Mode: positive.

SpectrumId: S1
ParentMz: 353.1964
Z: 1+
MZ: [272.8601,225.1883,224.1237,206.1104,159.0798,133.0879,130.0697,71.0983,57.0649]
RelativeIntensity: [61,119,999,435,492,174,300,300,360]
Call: Ranked ion formulas (unconfirmed): C19H29O6+, score 0.22. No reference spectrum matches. RT = 14.8 min

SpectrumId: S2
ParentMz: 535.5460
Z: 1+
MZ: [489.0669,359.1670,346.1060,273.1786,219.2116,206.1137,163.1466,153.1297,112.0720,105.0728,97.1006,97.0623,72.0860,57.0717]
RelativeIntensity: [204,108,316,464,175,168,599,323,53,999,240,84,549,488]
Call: Low-mass fragments fit 97.1006 C7H13+, 57.0717 C4H9+. No formula scored well. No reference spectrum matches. RT = 14.9 min

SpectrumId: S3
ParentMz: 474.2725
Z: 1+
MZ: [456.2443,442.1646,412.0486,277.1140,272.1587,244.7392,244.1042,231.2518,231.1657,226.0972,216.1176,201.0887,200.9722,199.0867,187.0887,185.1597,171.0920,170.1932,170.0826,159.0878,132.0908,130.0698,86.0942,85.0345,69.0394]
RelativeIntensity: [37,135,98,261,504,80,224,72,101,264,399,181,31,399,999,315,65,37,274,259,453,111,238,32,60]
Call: Likely formula C24H35N5O5 ([M+H]+, ion C24H36N5O5+). Likely class: Polypeptides. This scan alone may not settle the call. RT = 14.2 min.
Annotated peaks: 272.1587 C12H22N3O4+; 244.1042 C8H14N5O4+; 226.0972 C13H12N3O+; 201.0887 C8H13N2O4+; 199.0867 C12H11N2O+; 187.0887 C11H11N2O+; 171.0920 C11H11N2+; 170.0826 C8H12NO3+; 159.0878 C5H11N4O2+
Chance of each structure for C24H35N5O5 [M+H]+: CC(C)CC(NC(=O)C(Cc1c[nH]c2ccccc12)NC(=O)CN)C(=O)NC(C(=O)O)C(C)C (in silico) (0.09); CCC(C)C(NC(=O)C(Cc1c[nH]c2ccccc12)NC(=O)CN)C(=O)NC(C(=O)O)C(C)C (in silico) (0.03); other (0.88)

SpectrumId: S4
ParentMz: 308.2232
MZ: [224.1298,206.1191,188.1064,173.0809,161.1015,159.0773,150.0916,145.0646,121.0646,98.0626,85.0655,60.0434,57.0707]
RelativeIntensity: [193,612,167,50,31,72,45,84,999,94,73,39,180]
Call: Likely formula C18H29NO3 ([M+H]+, ion C18H30NO3+). Likely class: Phenol ethers. RT = 14.5 min.
Annotated peaks: 224.1298 C12H18NO3+ loss of C6H12; 206.1191 C12H16NO2+ loss of C6H14O; 150.0916 C9H12NO+ loss of C9H18O2; 145.0646 C10H9O+ loss of C8H21NO2; 121.0646 C8H9O+ loss of C10H21NO2; 85.0655 C5H9O+; 57.0707 C4H9+

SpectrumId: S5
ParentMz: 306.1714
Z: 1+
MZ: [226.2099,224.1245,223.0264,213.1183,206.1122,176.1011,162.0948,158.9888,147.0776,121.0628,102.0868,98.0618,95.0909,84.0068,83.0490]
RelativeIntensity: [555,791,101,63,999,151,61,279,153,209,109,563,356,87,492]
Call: Low-mass fragments fit 98.0618 C5H8NO+, 84.0068 C3H2NO2+. No formula scored well. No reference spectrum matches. RT = 14.4 min

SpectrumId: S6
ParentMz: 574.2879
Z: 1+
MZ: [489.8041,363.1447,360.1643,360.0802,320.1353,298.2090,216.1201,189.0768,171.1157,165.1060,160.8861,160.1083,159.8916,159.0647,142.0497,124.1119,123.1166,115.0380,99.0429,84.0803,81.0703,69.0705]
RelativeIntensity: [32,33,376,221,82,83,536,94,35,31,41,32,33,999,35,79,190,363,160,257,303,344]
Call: Low-mass fragments fit 84.0803 C5H10N+, 69.0705 C5H9+. Often a marker: 84.0803 (lysine or pipecolate immonium); isomers are possible. No formula scored well. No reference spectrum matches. RT = 14.5 min

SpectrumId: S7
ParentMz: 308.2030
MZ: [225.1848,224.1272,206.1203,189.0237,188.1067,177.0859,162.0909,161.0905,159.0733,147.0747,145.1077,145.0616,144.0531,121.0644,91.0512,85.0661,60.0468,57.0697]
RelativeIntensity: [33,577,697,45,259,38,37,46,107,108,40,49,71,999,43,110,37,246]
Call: Low-mass fragments fit 57.0697 C4H9+. No formula scored well. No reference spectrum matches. RT = 14.7 min

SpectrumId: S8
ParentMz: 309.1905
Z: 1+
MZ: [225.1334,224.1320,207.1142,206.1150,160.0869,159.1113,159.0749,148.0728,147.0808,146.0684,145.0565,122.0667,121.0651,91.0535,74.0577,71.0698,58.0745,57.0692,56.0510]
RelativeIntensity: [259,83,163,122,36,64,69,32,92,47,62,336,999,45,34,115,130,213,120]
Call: Low-mass fragments fit 57.0692 C4H9+, 56.0510 C3H6N+. No formula scored well. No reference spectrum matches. RT = 14.6 min

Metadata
Sample origin: Streptomyces sp.
MS platform: 6530A Q-TOF LC/MS
Run details: strain: CC228A; latitude and longitude as deposited: 26.59 N, 102.03 W
Data set: Mexican Actinobacterial Isolates
Tags: Streptomyces, Nocardia, Natural products
